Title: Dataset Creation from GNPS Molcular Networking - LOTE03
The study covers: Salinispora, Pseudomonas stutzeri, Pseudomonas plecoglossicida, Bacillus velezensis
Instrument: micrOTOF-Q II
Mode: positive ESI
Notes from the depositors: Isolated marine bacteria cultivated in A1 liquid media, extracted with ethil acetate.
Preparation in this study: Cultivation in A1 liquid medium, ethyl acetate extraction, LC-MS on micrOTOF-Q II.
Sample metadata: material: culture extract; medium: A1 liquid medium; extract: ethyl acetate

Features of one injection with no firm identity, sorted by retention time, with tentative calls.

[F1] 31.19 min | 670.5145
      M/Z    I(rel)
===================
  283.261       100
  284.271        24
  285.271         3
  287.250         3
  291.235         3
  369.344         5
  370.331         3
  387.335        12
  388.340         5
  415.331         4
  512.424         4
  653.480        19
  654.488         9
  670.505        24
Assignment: Tentatively CCCCCCCCCCCCCCCC(=O)OCCOCCOCCOCCOCCOCCOCCOCCOCCO or a related isomer (C34H68O11, [M+NH4]+). Class: Fatty Acyls.
Ranked candidates for C34H68O11 [M+NH4]+: 0.66 CCCCCCCCCCCCCCCC(=O)OCCOCCOCCOCCOCCOCCOCCOCCOCCO | 0.34 not listed
Annotated peaks: 670.505 C34H72NO11+ (precursor) | 653.480 C34H69O11+ | 283.261 C18H35O2+

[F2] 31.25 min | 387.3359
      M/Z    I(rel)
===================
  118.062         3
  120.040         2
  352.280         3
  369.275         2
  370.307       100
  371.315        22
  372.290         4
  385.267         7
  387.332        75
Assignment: Ranked ion formulas (unconfirmed): C25H43N2O+ (score 0.74, explains 52%). The first would be C25H42N2O as [M+H]+. Losses from the precursor: NH3 to 370.307.

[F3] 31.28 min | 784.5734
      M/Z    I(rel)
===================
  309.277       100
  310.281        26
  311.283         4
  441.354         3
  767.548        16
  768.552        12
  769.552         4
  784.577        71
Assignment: C40H82NO13+; most likely C40H78O13 as [M+NH4]+. No structure assigned.
Ranked candidates for C40H78O13 [M+NH4]+: 0.20 CCCCCCCCC=CCCCCCCCC(=O)OCCOCCOCCOCCOCCOCCOCCOCCOCCOCCOCCO (in silico) | 0.80 not listed
Annotated peaks: 784.577 C40H82NO13+ (precursor) | 768.552 C39H78NO13+ | 767.548 C40H79O13+ | 309.277 C20H37O2+

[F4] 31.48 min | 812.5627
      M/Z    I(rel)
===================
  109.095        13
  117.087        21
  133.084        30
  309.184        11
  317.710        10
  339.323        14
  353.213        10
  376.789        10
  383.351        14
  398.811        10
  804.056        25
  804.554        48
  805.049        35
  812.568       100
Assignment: No confident match or formula.

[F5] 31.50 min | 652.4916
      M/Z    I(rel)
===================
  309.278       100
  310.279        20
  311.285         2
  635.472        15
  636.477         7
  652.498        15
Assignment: Ranked ion formulas (unconfirmed): C34H71NO8P+ (score 0.18, explains 100%).

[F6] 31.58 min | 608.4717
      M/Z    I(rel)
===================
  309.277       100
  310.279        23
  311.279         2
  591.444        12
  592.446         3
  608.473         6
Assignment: C32H66NO9+; most likely C32H62O9 as [M+NH4]+. No structure assigned. This scan alone may not settle the call.
Ranked candidates for C32H62O9 [M+NH4]+: 0.12 CCCCCCCCC=CCCCCCCCC(=O)OCCOCCOCCOCCOCCOCCOCCO (in silico) | 0.88 not listed
Annotated peaks: 608.473 C32H66NO9+ (precursor) | 591.444 C32H63O9+ | 309.277 C20H37O2+

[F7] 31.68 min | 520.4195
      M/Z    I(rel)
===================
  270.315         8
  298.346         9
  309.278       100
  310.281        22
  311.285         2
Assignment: C28H58NO7+; most likely C28H54O7 as [M+NH4]+. No structure assigned. Some main peaks are unassigned, so the spectrum may be mixed.

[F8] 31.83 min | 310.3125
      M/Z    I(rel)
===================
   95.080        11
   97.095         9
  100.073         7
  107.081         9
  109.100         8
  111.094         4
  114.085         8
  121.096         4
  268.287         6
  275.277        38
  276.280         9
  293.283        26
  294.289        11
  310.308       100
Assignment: Best ion formula, uncertain: C20H40NO+.
Annotated peaks: 310.308 C20H40NO+ (precursor) | 293.283 C20H37O+ | 275.277 C20H35+ | 109.100 C8H13+

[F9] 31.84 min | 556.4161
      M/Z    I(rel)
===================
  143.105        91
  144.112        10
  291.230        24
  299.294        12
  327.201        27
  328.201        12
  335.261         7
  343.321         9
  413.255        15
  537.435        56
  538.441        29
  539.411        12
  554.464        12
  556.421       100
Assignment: Best ion formula, uncertain: C31H58NO7+. This scan alone may not settle the call.
Annotated peaks: 556.421 C31H58NO7+ (precursor) | 413.255 C22H37O7+ | 343.321 C21H43O3+ | 335.261 C21H35O3+ | 299.294 C19H39O2+ | 291.230 C19H31O2+ | 143.105 C8H15O2+

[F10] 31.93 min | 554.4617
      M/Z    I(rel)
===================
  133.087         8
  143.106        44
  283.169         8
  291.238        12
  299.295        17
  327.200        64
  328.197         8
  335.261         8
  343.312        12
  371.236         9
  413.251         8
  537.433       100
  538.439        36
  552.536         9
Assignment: Best ion formula, uncertain: C29H64NO8+. This scan alone may not settle the call.
Annotated peaks: 537.433 C29H61O8+ | 328.197 C13H30NO8+ | 327.200 C14H31O8+ | 299.295 C19H39O2+ | 143.106 C8H15O2+

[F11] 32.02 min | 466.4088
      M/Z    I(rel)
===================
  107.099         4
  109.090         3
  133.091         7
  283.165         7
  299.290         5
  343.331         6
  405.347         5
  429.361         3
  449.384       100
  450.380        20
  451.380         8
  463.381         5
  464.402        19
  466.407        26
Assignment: Best ion formula, uncertain: C25H56NO6+. This scan alone may not settle the call.
Ranked candidates for C25H52O6 [M+NH4]+: 0.36 CCCCCCCCCCCCCCCOCCOCCOCCOCCOCCO | 0.64 not listed
Annotated peaks: 450.380 C24H52NO6+ | 449.384 C25H53O6+

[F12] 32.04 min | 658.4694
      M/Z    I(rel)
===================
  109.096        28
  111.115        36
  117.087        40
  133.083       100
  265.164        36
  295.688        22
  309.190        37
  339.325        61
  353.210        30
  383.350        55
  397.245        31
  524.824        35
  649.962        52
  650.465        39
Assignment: Best ion formula, uncertain: C32H68NO12+. Some main peaks are unassigned, so the spectrum may be mixed.

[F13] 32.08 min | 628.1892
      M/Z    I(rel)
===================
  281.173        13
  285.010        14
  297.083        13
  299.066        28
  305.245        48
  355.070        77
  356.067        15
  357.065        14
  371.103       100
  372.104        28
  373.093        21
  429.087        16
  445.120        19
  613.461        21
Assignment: Best ion formula, uncertain: C27H34NO16+.
Annotated peaks: 445.120 C15H25O15+ | 429.087 C14H21O15+ | 373.093 C19H17O8+ | 356.067 C7H18NO15+ | 297.083 C10H17O10+ | 285.010 C7H9O12+ | 281.173 C16H25O4+

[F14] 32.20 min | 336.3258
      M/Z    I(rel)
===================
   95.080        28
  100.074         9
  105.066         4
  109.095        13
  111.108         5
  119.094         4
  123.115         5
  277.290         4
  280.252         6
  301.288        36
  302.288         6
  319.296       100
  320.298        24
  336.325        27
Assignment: Best ion formula, uncertain: C22H42NO+. This scan alone may not settle the call.

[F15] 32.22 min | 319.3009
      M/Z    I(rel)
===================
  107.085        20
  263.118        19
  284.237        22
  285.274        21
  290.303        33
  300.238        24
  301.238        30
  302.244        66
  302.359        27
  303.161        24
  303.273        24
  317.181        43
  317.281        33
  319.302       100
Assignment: Best ion formula, uncertain: C22H39O+. This ion alone may not settle the call. Some main peaks are unassigned, so the spectrum may be mixed.

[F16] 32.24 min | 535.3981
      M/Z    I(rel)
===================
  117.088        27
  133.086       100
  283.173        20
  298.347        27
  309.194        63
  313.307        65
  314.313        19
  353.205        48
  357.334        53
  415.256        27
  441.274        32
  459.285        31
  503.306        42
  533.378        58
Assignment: Best ion formula, uncertain: C32H55O6+. Some main peaks are unassigned, so the spectrum may be mixed.

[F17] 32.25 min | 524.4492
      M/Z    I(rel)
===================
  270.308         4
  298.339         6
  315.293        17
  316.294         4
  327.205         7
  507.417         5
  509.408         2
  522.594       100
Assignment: Best ion formula, uncertain: C28H62NO7+. Some main peaks are unassigned, so the spectrum may be mixed.

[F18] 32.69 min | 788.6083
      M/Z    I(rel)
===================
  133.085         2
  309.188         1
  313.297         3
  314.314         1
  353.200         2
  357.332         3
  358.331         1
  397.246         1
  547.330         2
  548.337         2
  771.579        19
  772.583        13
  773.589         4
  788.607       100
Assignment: Best ion formula, uncertain: C40H86NO13+.
Annotated peaks: 788.607 C40H86NO13+ (precursor) | 772.583 C39H82NO13+ | 771.579 C40H83O13+ | 547.330 C24H51O13+ | 397.246 C18H37O9+ | 358.331 C21H44NO3+ | 133.085 C6H13O3+

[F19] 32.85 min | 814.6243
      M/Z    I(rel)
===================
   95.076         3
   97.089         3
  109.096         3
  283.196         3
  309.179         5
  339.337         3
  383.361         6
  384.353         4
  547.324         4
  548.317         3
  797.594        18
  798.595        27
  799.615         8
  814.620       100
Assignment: Losses from the precursor: NH3 to 797.594.

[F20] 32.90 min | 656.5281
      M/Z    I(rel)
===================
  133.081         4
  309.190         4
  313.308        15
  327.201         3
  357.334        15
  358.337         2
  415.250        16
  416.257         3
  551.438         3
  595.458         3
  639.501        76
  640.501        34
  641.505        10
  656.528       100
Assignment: Best ion formula, uncertain: C34H74NO10+. Class: Organooxygen compounds.
Annotated peaks: 640.501 C33H70NO10+ | 639.501 C34H71O10+ | 415.250 C18H39O10+ | 357.334 C22H45O3+ | 313.308 C20H41O2+ | 309.190 C14H29O7+

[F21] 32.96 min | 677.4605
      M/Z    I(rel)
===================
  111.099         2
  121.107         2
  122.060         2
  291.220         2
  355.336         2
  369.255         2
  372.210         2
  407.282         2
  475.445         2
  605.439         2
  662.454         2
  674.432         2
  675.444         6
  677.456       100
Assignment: Best ion formula, uncertain: C34H70KO10+. This ion alone may not settle the call.

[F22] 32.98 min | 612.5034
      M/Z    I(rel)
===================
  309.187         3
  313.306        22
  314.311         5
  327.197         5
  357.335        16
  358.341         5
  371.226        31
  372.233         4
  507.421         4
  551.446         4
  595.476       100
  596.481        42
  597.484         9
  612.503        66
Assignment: Tentatively CCCCCCCCCCCCCCCCOCCOCCOCCOCCOCCOCCOCCOCCO or a related isomer (C32H66O9, [M+NH4]+). Class: Organooxygen compounds.
Ranked candidates for C32H66O9 [M+NH4]+: 0.58 CCCCCCCCCCCCCCCCOCCOCCOCCOCCOCCOCCOCCOCCO | 0.42 not listed
Annotated peaks: 612.503 C32H70NO9+ (precursor) | 595.476 C32H67O9+ | 507.421 C28H59O7+ | 371.226 C16H35O9+

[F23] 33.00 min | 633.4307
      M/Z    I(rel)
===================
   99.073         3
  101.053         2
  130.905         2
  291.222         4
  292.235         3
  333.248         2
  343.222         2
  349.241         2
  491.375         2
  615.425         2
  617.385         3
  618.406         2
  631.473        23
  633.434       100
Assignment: Best ion formula, uncertain: C32H66KO9+. This ion alone may not settle the call.

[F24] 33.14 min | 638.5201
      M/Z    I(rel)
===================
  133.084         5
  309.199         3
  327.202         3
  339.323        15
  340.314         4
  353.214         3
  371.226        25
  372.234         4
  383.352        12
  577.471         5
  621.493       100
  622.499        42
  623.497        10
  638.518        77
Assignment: C34H72NO9+; most likely C34H68O9 as [M+NH4]+. No structure assigned.
Ranked candidates for C34H68O9 [M+NH4]+: 0.40 CCCCCCCCC=CCCCCCCCCOCCOCCOCCOCCOCCOCCOCCOCCO | 0.60 not listed
Annotated peaks: 638.518 C34H72NO9+ (precursor) | 621.493 C34H69O9+ | 577.471 C32H65O8+ | 371.226 C16H35O9+ | 339.323 C22H43O2+

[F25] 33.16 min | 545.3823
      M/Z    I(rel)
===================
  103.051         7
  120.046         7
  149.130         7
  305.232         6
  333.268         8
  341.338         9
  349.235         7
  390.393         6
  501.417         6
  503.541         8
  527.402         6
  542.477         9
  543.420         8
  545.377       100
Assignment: Ion formula C28H58KO7+; adduct and structure open. This ion alone may not settle the call.

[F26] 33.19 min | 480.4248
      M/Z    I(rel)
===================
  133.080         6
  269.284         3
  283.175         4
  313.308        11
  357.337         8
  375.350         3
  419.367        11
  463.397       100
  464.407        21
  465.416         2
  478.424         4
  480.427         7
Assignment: C26H58NO6+; most likely C26H54O6 as [M+NH4]+. No structure assigned. Class: Organooxygen compounds. This scan alone may not settle the call.
Ranked candidates for C26H54O6 [M+NH4]+: 0.37 2-[2-[2-[2-(2-hexadecoxyethoxy)ethoxy]ethoxy]ethoxy]ethanol, CCCCCCCCCCCCCCCCOCCOCCOCCOCCOCCO | 0.63 not listed
Annotated peaks: 463.397 C26H55O6+

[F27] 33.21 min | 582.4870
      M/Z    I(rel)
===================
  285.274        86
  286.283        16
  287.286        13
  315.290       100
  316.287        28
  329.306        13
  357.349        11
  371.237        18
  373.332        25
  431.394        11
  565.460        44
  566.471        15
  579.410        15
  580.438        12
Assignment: Losses from the precursor: NH3 to 565.460.

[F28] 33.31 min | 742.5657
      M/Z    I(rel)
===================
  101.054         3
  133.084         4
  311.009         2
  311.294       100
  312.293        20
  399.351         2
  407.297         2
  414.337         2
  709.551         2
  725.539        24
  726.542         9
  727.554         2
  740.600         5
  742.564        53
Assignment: Tentatively CCCCCCCCCCCCCCCCCC(=O)OCCOCCOCCOCCOCCOCCOCCOCCOCCOCCO or a related isomer (C38H76O12, [M+NH4]+). Class: Fatty Acyls.
Ranked candidates for C38H76O12 [M+NH4]+: 0.64 CCCCCCCCCCCCCCCCCC(=O)OCCOCCOCCOCCOCCOCCOCCOCCOCCOCCO | 0.36 not listed
Annotated peaks: 742.564 C38H80NO12+ (precursor) | 725.539 C38H77O12+ | 312.293 C19H38NO2+ | 311.294 C20H39O2+

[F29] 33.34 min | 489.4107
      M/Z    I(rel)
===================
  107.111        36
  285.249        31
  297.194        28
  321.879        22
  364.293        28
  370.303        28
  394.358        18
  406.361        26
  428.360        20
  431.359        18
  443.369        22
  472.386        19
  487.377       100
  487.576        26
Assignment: Losses from the precursor: NH3 to 472.386, C2H6O to 443.369.
